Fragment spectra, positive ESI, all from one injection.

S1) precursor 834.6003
x=834.601, rel=11, annotation=precursor
x=812.527, rel=2
x=802.552, rel=3
x=775.586, rel=4
x=766.433, rel=2
x=762.791, rel=2
x=757.561, rel=2
x=756.554, rel=2
x=714.167, rel=2
x=697.472, rel=2
x=651.532, rel=2
x=649.520, rel=2
x=627.535, rel=2
x=575.317, rel=2
x=540.308, rel=2
x=531.222, rel=2
x=519.322, rel=3
x=479.329, rel=3
x=478.332, rel=10, annotation=C24H49NO6P+
x=478.266, rel=1
x=355.206, rel=2
x=341.302, rel=2
x=335.123, rel=2
x=283.995, rel=3
x=221.117, rel=2
x=207.998, rel=4
x=206.052, rel=2
x=185.081, rel=4, annotation=C9H13O4+
x=184.074, rel=100, annotation=C5H15NO4P+
x=170.074, rel=3
x=146.982, rel=5
x=133.082, rel=3
x=95.086, rel=5, annotation=C7H11+
x=89.060, rel=4
x=86.097, rel=4
x=60.081, rel=8, annotation=C3H10N+
Annotation: Likely formula C48H84NO8P ([M+H]+, ion C48H85NO8P+). Likely class: Glycerophospholipids. RT 16.8 min.

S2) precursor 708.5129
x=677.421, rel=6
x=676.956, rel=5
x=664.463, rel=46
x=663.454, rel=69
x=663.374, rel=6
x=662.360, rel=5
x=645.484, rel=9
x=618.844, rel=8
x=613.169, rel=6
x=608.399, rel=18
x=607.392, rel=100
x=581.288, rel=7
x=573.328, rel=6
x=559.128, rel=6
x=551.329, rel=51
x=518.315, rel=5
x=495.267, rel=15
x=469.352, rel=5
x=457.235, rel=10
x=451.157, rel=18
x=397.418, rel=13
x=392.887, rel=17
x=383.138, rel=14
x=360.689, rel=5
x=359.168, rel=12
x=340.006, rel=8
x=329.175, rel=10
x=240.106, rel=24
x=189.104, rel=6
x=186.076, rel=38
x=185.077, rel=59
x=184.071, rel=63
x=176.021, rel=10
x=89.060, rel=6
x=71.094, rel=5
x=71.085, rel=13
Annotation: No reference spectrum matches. Formula: undetermined. Mass differences fit C2H7N to 663.454. RT 16.8 min.

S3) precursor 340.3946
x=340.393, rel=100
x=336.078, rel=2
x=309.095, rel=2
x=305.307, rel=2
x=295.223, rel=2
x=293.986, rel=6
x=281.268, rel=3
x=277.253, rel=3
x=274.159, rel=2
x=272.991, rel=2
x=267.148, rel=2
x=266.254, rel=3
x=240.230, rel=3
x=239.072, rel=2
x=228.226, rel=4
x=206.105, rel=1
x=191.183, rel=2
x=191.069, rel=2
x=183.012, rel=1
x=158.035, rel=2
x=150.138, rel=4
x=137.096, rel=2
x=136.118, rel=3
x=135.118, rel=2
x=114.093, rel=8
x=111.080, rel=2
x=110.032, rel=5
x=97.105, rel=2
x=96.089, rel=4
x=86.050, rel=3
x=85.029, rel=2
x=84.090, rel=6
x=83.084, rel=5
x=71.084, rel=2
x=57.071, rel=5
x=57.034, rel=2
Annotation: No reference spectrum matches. Formula: undetermined. RT 17.0 min.

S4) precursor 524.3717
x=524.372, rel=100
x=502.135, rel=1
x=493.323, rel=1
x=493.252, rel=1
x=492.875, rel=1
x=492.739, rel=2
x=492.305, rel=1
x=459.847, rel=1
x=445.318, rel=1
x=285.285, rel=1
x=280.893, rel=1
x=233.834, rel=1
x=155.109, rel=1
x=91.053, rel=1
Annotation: The ion is C26H55NO7P+. This scan alone may not settle the call. RT 17.0 min.

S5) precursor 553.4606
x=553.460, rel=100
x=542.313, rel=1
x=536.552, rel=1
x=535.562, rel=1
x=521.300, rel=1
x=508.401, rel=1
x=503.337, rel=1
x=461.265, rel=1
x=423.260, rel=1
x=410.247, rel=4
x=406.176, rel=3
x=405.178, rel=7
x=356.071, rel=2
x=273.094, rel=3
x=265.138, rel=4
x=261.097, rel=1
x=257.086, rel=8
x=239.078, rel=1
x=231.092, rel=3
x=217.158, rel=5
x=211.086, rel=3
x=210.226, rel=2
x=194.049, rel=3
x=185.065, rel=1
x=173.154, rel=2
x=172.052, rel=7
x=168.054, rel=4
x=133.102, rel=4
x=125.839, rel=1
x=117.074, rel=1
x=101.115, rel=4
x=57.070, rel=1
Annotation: Ion formula probably C35H62NaO3+. This ion alone may not settle the call. RT 17.1 min.

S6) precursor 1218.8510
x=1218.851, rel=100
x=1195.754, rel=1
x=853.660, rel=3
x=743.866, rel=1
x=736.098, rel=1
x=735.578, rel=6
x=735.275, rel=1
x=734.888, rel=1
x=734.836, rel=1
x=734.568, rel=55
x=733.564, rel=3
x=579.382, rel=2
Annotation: [M+H]+ of C62H111N11O13; a weak lead is Cyclosporin C, CC=CCC(C)C(O)C1C(=O)NC(C(C)O)C(=O)N(C)CC(=O)N(C)C(CC(C)C)C(=O)NC(C(C)C)C(=O)N(C)C(CC(C)C)C(=O)NC(C)C(=O)NC(C)C(=O)N(C)C(CC(C)C)C(=O)N(C)C(CC(C)C)C(=O)N(C)C(C(C)C)C(=O)N1C or something close to it. This ion alone may not settle the call. RT 17.1 min.

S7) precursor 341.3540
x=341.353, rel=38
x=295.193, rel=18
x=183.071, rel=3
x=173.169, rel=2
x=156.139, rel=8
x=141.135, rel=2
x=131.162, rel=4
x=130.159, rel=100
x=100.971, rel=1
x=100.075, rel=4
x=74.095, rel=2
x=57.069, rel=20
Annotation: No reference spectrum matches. Formula candidates: C21H45N2O+ (score 0.58, explains 46%). Top candidate: [M+H]+ of C21H44N2O. Assuming C21H45N2O+: peaks explained: 156.139 C9H18NO+, 130.159 C8H20N+. RT 17.3 min.

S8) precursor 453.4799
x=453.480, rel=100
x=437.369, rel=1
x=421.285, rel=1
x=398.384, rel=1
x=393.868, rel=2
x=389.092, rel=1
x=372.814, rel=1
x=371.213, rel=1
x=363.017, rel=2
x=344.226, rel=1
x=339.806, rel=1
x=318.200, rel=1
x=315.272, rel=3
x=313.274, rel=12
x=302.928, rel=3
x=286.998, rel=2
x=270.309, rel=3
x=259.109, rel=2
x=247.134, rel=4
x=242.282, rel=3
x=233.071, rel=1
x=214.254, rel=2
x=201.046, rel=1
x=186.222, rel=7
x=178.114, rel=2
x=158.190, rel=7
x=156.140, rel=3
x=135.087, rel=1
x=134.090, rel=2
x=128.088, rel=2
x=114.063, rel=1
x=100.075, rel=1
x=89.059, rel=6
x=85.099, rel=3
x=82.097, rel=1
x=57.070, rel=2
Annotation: Ion formula probably C29H61N2O+. This scan alone may not settle the call. RT 17.3 min.

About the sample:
Organism: Mus musculus
Mass spectrometer: 6545 Q-TOF LC/MS
Health: ARDS model
Treatment: LPS ARDS plus IL4 engineered EVs
Latitude and longitude as deposited: 40.00 N, 83.02 W
Material: bronchoalveolar lavage fluid
Extract: chloroform-methanol-water (1:3:1)
Dataset: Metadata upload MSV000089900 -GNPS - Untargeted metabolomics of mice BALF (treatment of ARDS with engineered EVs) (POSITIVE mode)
